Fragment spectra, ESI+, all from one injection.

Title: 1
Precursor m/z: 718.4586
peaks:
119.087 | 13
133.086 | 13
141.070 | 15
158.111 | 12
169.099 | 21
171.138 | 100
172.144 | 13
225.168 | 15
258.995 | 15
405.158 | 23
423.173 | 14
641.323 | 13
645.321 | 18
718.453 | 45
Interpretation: Fragments with one fitting formula: 171.138 C10H19O2+, 141.070 C11H9+. No confident formula. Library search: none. Eluted at 5.4 min.

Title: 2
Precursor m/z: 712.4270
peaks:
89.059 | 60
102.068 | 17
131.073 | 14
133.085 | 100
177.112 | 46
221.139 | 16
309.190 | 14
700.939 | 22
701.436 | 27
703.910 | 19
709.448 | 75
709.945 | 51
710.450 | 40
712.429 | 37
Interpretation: Fragments with one fitting formula: 89.059 C4H9O2+. No confident formula. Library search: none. Eluted at 3.7 min.

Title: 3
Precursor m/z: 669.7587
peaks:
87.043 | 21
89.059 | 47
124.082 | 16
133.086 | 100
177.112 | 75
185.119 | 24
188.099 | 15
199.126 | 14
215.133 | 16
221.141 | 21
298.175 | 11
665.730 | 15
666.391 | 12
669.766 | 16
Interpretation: Fragments with one fitting formula: 89.059 C4H9O2+, 87.043 C4H7O2+. No confident formula. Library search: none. Eluted at 4.0 min.

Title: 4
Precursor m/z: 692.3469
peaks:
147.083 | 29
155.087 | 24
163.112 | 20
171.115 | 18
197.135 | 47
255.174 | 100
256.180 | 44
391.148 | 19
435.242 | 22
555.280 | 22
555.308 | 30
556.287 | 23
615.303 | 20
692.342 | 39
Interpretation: Best ion formula, uncertain: C32H54NO15+. Another ion of the same compound would help confirm this. Eluted at 5.2 min.

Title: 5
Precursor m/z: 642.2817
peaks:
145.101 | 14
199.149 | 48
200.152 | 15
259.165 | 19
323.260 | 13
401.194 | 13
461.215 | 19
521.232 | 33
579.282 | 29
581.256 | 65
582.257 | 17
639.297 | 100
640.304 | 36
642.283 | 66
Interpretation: Fragments with one fitting formula: 145.101 C11H13+. No confident formula. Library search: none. Eluted at 5.3 min.

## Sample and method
Instrument: maXis
Study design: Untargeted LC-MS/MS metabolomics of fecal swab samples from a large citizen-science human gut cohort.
This injection: run type: blank
Title: AmericanGut3K dataset
Tags: Fecal
